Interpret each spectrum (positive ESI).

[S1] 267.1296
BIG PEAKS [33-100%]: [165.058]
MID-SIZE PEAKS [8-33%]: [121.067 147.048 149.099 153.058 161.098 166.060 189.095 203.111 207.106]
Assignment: Best ion formula, uncertain: C11H20N2NaO4+. This spectrum alone may not be enough to confirm it. Some main peaks are unassigned, so the spectrum may be mixed. Eluted at 5.0 min.

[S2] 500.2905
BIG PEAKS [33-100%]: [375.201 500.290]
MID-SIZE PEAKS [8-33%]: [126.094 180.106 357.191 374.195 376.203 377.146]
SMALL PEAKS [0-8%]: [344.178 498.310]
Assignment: Best ion formula, uncertain: C31H38N3O3+. Eluted at 5.0 min.

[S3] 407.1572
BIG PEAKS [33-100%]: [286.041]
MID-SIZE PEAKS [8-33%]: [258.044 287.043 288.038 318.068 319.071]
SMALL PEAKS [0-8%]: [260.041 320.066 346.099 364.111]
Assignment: Likely metal adduct ion. Eluted at 5.4 min.

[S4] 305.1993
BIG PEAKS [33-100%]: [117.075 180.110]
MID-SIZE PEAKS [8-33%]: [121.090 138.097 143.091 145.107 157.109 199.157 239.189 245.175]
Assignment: Fragments with one fitting formula: 143.091 C5H11N4O+. Eluted at 5.5 min.

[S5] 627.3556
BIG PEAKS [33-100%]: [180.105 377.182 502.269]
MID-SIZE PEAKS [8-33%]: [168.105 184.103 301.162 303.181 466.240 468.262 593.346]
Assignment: Best ion formula, uncertain: C32H52NO11+. The selected precursor is its M+1 isotope peak. Eluted at 5.9 min.

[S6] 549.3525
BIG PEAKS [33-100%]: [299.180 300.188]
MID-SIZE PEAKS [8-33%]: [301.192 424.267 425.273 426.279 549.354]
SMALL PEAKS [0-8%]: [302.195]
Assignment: Ranked ion formulas (unconfirmed): C30H49N2O7+ 0.15. Eluted at 6.0 min.

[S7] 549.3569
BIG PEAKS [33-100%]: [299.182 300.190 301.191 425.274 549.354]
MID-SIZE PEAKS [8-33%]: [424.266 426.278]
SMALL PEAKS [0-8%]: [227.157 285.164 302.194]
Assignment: Ranked ion formulas (unconfirmed): C27H53N2O7S+ 0.25. Eluted at 6.0 min.

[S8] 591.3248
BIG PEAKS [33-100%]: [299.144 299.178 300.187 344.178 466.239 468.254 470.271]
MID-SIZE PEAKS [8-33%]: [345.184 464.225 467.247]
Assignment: Ranked ion formulas (unconfirmed): C26H47N4O11+ 0.11; C31H47N2O9+ 0.11. Eluted at 6.0 min.

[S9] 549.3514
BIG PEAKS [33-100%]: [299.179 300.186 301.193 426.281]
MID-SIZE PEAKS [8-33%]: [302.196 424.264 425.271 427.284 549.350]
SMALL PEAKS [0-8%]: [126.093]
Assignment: Best ion formula, uncertain: C30H49N2O7+. Another ion of the same compound would help confirm this. Eluted at 6.1 min.

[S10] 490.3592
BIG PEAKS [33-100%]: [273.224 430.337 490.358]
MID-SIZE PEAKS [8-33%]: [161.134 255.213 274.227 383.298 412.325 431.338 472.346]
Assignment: Losses from the precursor: H2O to 472.346, C2H4O2 to 430.337. Eluted at 6.2 min.

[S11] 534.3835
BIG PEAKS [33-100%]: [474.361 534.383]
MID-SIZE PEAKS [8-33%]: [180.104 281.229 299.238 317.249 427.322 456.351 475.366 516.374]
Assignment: Losses from the precursor: H2O to 516.374, C2H4O2 to 474.361. Eluted at 6.2 min.

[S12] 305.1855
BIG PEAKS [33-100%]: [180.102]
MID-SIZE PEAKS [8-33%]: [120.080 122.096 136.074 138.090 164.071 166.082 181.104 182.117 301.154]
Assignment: Ion C17H25N2O3+, likely [M+H]+ of C17H24N2O3; structure open. A better scan would help confirm this. Eluted at 6.3 min.

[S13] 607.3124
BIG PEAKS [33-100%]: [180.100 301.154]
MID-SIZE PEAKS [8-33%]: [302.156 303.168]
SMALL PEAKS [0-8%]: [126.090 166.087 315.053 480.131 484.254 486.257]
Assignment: Assigned ions: 301.154 C17H21N2O3+, 126.090 C7H12NO+. Ion C33H43N4O7+, likely [M+H]+ of C33H42N4O7; structure open. Class: Tetrapyrroles and derivatives. Eluted at 6.3 min.

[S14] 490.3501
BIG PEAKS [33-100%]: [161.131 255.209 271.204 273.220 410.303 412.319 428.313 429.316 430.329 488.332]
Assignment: Losses from the precursor: C2H4O2 to 430.329. Peaks explained: 430.329 C27H44NO3+, 428.313 C27H42NO3+, 273.220 C19H29O+, 271.204 C19H27O+. Ion C29H48NO5+, likely [M+H]+ of C29H47NO5; structure open. Class: Steroids and steroid derivatives. Eluted at 6.4 min.
Structure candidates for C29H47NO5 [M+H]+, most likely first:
- CC(=O)OC1CC(CO)CNC12OC1CC3C4CCC5CC(O)CCC5(C)C4CCC3(C)C1C2C (in silico): 10%
- CC(=O)OC1CCC2(C)C(CCC3C2CCC2(C)C3CC3OC4(NCC(CO)CC4O)C(C)C32)C1 (in silico): 3%
- not listed: 87%

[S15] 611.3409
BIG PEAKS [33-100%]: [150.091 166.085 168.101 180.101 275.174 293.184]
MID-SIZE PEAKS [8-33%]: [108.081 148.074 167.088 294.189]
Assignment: Ion C33H47N4O7+, likely [M+H]+ of C33H46N4O7; structure open. Class: Tetrapyrroles and derivatives. A better scan would help confirm this. Eluted at 6.4 min.

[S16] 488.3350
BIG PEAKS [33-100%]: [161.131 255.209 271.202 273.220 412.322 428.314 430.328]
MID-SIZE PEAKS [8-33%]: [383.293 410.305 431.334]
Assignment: Losses from the precursor: C2H4O2 to 428.314. Best ion formula, uncertain: C29H46NO5+. Eluted at 6.4 min.
Structure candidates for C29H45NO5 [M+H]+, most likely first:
- CC(=O)OC1CCC2(C)C(CCC3C2CCC2(C)C3CC3OC4(OCC(C)CC4=NO)C(C)C32)C1: 41%
- not listed: 59%

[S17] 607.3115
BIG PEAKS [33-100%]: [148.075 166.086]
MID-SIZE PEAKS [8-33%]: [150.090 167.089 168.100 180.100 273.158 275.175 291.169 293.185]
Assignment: Peaks explained: 166.086 C9H12NO2+, 148.075 C9H10NO+. Best ion formula, uncertain: C33H43N4O7+. Class: Tetrapyrroles and derivatives. Eluted at 6.4 min.

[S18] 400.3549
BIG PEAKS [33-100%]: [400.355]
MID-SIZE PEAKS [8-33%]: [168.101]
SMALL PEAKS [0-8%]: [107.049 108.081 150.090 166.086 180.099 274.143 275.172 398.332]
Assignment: Fragments with one fitting formula: 108.081 C7H10N+. Eluted at 6.5 min.

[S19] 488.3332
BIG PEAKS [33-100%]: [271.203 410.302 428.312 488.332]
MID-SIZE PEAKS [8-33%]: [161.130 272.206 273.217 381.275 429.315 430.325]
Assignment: Losses from the precursor: C2H4O2 to 428.312. Best ion formula, uncertain: C29H46NO5+. A better scan would help confirm this. Eluted at 6.5 min.

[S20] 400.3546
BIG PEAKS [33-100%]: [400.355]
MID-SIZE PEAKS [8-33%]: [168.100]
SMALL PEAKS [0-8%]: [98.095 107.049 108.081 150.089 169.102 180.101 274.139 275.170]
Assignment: Best ion formula, uncertain: C27H46NO+. A better scan would help confirm this. Eluted at 6.5 min.

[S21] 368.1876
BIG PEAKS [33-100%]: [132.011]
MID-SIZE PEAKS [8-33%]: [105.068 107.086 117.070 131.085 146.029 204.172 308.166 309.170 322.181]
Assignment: Losses from the precursor: CH2O2 to 322.181, C2H4O2 to 308.166. Main product ions: 322.181 C18H28NO2S+, 308.166 C17H26NO2S+, 132.011 C4H6NO2S+, 131.085 C10H11+. Ion C19H30NO4S+, likely [M+H]+ of C19H29NO4S; structure open. Eluted at 6.6 min.

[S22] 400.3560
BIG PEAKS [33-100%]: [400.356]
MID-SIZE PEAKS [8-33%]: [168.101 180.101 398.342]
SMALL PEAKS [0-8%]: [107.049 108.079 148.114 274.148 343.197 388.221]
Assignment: Best ion formula, uncertain: C27H46NO+. A better scan would help confirm this. Eluted at 6.6 min.

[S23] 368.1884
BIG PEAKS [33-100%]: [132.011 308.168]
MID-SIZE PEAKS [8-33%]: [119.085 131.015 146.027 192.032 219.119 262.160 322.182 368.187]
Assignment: Losses from the precursor: CH2O2 to 322.182, C2H4O2 to 308.168. Assigned ions: 308.168 C17H26NO2S+, 132.011 C4H6NO2S+. Ion C19H30NO4S+, likely [M+H]+ of C19H29NO4S; structure open. Eluted at 6.7 min.

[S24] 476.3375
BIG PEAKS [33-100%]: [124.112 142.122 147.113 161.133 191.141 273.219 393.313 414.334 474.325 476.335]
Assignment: Fragments with one fitting formula: 161.133 C12H17+, 124.112 C8H14N+. Eluted at 6.7 min.

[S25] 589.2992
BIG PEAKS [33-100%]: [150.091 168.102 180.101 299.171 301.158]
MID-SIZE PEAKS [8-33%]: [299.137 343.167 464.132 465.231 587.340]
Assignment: Ion C33H41N4O6+, likely [M+H]+ of C33H40N4O6; structure open. Class: Tetrapyrroles and derivatives. A better scan would help confirm this. Eluted at 6.7 min.
Structure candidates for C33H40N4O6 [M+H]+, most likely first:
- C=CC1=C(C)C(CC2=NC(=Cc3[nH]c(CC4NC(=O)C(C)=C4CC)c(C)c3CCC(=O)O)C(CCC(=O)O)=C2C)NC1=O: 33%
- not listed: 67%

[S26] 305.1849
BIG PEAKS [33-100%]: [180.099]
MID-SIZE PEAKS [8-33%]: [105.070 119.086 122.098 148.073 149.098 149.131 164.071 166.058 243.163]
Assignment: Best ion formula, uncertain: C17H25N2O3+. A better scan would help confirm this. Some main peaks are unassigned, so the spectrum may be mixed. Eluted at 6.8 min.

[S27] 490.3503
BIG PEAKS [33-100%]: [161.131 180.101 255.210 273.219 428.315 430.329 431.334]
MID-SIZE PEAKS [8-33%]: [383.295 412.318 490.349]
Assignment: Losses from the precursor: C2H4O2 to 430.329. Fragment formulas: 430.329 C27H44NO3+, 428.315 C27H42NO3+, 273.219 C19H29O+, 180.101 C10H14NO2+. Ion C29H48NO5+, likely [M+H]+ of C29H47NO5; structure open. Eluted at 6.9 min.
Structure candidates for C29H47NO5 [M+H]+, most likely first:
- CC(=O)OC1CC(CO)CNC12OC1CC3C4CCC5CC(O)CCC5(C)C4CCC3(C)C1C2C (in silico): 10%
- CC(=O)OC1CCC2(C)C(CCC3C2CCC2(C)C3CC3OC4(NCC(CO)CC4O)C(C)C32)C1 (in silico): 3%
- not listed: 87%

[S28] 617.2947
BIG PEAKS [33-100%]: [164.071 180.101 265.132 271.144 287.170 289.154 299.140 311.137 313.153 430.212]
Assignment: Ion C34H41N4O7+, likely [M+H]+ of C34H40N4O7; structure open. A better scan would help confirm this. Eluted at 6.9 min.

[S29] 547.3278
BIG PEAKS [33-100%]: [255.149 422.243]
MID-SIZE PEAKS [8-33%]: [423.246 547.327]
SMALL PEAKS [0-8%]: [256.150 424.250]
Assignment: Ion C32H43N4O4+, likely [M+H]+ of C32H42N4O4; structure open. Eluted at 6.9 min.

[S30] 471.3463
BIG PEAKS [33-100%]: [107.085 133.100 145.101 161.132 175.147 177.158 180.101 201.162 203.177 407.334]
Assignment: [M+H]+ of C30H46O4; best candidate, uncertain: C=C(C)C1CCC2(C(=O)O)CCC3(C)C(CCC4C5(C)CCC(=O)C(C)(C)C5C(O)CC43C)C12. Class: Prenol lipids. Eluted at 7.0 min.
Structure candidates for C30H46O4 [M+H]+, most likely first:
- C=C(C)C1CCC2(C(=O)O)CCC3(C)C(CCC4C5(C)CCC(=O)C(C)(C)C5C(O)CC43C)C12: 55%
- Gypsogenin, CC1(C)CCC2(C(=O)O)CCC3(C)C(=CCC4C5(C)CCC(O)C(C)(C=O)C5CCC43C)C2C1: 11%
- Virgatic acid, CC1(C)CCC2(C(=O)O)CCC3(C)C(=CCC4C5(C)C(=O)CC(O)C(C)(C)C5CCC43C)C2C1: 5%
- 6beta-Hydroxy-3-oxo-12-oleanen-28-oic acid, CC1(C)CCC2(C(=O)O)CCC3(C)C(=CCC4C5(C)CCC(=O)C(C)(C)C5C(O)CC43C)C2C1: 4%
- 3-Oxopomolic acid, CC1CCC2(C(=O)O)CCC3(C)C(=CCC4C5(C)CCC(=O)C(C)(C)C5CCC43C)C2C1(C)O: 4%
- not listed: 21%

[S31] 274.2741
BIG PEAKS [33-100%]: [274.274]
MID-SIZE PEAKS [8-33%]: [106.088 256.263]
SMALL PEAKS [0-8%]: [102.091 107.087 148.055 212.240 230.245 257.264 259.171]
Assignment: Losses from the precursor: H2O to 256.263. Ion formula C16H36NO2+; adduct and structure open. Eluted at 7.0 min.

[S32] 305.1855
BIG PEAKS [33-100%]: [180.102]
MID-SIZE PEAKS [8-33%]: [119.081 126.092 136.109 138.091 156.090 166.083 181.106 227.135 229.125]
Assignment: Ion C17H25N2O3+, likely [M+H]+ of C17H24N2O3; structure open. A better scan would help confirm this. Eluted at 7.1 min.

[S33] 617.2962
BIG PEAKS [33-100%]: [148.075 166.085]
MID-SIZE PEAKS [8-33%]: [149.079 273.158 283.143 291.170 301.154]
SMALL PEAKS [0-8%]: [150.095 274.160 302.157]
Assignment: Ion C34H41N4O7+, likely [M+H]+ of C34H40N4O7; structure open. Class: Tetrapyrroles and derivatives. A better scan would help confirm this. Eluted at 7.1 min.
Structure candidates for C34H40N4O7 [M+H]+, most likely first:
- CCC1=C(C)C(Cc2[nH]c(C3c4[nH]c(Cc5[nH]c(C=O)c(C)c5CC)c(C)c4C(=O)C3C(=O)O)c(CCC(=O)O)c2C)NC1=O (in silico): 13%
- not listed: 87%

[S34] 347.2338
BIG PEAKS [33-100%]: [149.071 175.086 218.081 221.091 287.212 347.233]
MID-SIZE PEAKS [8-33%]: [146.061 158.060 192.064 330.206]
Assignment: Losses from the precursor: NH3 to 330.206, C2H4O2 to 287.212. Ion C20H31N2O3+, likely [M+H]+ of C20H30N2O3; structure open. A better scan would help confirm this. Eluted at 7.1 min.

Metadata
Listed for the study as a whole: Homo sapiens, Rattus norvegicus
Acquired on: maXis
Preparation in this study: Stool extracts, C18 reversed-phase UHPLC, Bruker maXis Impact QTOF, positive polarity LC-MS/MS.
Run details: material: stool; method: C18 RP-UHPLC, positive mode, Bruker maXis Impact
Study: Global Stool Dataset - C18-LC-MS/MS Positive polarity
Keywords: Stool
MassIVE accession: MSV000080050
